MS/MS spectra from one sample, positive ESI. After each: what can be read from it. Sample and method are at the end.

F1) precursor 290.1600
strong (>30%): 131.082 86.097 [C5H12N+] 159.076 114.092 [C6H12NO+] 132.102 [C6H14NO2+] 60.045 [C2H6NO+] 74.060 [C3H8NO+]
medium (5-30%): 128.107 [C7H14NO+] 72.081 [C4H10N+] 120.066 [C4H10NO3+] 143.082 143.118 144.122 86.060 [C4H8NO+] 259.167 102.055 [C4H8NO2+] 87.055 128.070 [C6H10NO2+] 74.097 [C4H12N+] 219.134 147.012 84.960 84.045 [C4H6NO+] 212.056
weak (<5%): 189.124 137.060 [C8H9O2+] 55.055 [C4H7+] 220.905 127.050 120.080 [C8H10N+] 56.050 54.900
What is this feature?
Tentative composition C13H24NO6+. Another ion of the same compound would help confirm this. Retention time: 50 s.

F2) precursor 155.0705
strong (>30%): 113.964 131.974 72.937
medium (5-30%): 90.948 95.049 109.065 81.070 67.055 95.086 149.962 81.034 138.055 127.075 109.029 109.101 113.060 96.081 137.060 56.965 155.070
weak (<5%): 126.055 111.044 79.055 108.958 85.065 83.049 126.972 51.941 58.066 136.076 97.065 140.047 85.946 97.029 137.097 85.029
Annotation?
The ion is C8H11O3+. Much of the strong signal is not assigned to this ion. Retention time: 47 s.

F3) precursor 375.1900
strong (>30%): 86.097 [C5H12N+] 72.081 [C4H10N+] 132.102 [C6H14NO2+]
medium (5-30%): 263.107 [C18H15O2+] 244.093 70.066 [C4H8N+] 180.102 [C10H14NO2+] 181.061 [C8H9N2O3+] 133.061 [C4H9N2O3+] 116.071 [C5H10NO2+] 84.045 [C4H6NO+] 102.055 [C4H8NO2+] 201.124 [C9H17N2O3+] 88.039 [C3H6NO2+] 261.126 [C19H17O+] 226.082 294.146 147.078 [C5H11N2O3+] 129.067 [C5H9N2O2+] 198.088 199.108 [C9H15N2O3+] 118.087 [C5H12NO2+] 112.047 318.267 189.125 [C8H17N2O3+] 130.050 [C5H8NO3+] 195.076 [C9H11N2O3+] 65.918 316.121 142.829
Best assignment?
Tentative composition C20H27N2O5+. Retention time: 49 s.

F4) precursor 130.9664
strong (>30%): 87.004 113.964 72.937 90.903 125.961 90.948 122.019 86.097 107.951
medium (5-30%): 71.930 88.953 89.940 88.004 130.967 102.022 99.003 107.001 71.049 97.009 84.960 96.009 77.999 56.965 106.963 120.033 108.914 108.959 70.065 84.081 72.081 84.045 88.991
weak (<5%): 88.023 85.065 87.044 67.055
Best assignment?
Probably not a sample metabolite as such: iron adduct ion, FeC2H5NO2+. Retention time: 47 s.

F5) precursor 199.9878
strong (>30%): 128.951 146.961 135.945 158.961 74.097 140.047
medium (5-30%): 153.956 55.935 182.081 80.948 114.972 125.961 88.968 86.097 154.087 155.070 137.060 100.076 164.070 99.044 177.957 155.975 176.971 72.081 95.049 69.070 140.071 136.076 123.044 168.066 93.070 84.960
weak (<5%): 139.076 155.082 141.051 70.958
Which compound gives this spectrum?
Likely inorganic or metal-containing ion. Retention time: 50 s.

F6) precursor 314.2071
strong (>30%): 116.071 [C5H10NO2+] 72.081 [C4H10N+] 171.149 [C9H19N2O+]
medium (5-30%): 199.144 [C10H19N2O2+] 70.065 [C4H8N+] 86.097 [C5H12N+] 136.076 [C8H10NO+] 305.137 287.127 80.948 303.124
weak (<5%): 56.050 [C3H6N+] 265.114 215.140 [C10H19N2O3+] 130.050 [C5H8NO3+] 201.124 89.863 84.960
Annotation?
[M+H]+ of C15H27N3O4; a weak lead is Val-Val-Pro, CC(C)C(N)C(=O)NC(C(=O)N1CCCC1C(=O)O)C(C)C or something close to it. Likely class: Carboxylic acids and derivatives. Retention time: 48 s.
Possible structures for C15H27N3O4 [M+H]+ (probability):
  0.60 Val-Val-Pro, CC(C)C(N)C(=O)NC(C(=O)N1CCCC1C(=O)O)C(C)C
  0.40 other

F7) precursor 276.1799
strong (>30%): 86.097 [C5H12N+] 162.077 [C6H12NO4+]
medium (5-30%): 132.102 [C6H14NO2+] 145.060 189.123 60.045 [C2H6NO+] 116.071 [C5H10NO2+] 117.066 143.118 114.092 [C6H12NO+] 130.086 [C6H12NO2+] 87.100 130.050 [C5H8NO3+] 72.081 [C4H10N+]
weak (<5%): 230.139 [C11H20NO4+] 84.045 [C4H6NO+] 142.086 159.066 84.960 231.113 70.066 84.081 83.061 98.061 74.060 74.097 128.071 128.019 146.063 120.080 88.040 100.886
Identity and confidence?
Tentative composition C13H26NO5+. This scan alone may not settle the call. Retention time: 46 s.

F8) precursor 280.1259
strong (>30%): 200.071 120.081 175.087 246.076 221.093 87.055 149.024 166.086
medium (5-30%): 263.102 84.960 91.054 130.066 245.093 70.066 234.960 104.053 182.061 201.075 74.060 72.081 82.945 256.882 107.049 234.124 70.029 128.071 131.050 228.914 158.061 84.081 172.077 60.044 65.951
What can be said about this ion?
Low-mass fragments fit 120.081 C8H10N+, 91.054 C7H7+, 87.055 C3H7N2O+, 84.081 C5H10N+, 74.060 C3H8NO+, 72.081 C4H10N+, 70.066 C4H8N+, 70.029 C3H4NO+, 60.044 C2H6NO+. Possible markers: 120.081 (phenylalanine immonium), 91.054 (benzyl or tropylium). Retention time: 51 s.

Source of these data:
Source given for the study: environmental samples
Mass spectrometer: Q Exactive
Preparation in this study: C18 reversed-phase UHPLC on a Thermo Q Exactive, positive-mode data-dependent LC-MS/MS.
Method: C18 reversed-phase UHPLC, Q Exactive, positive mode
Project: EMP 500 Metabolomics
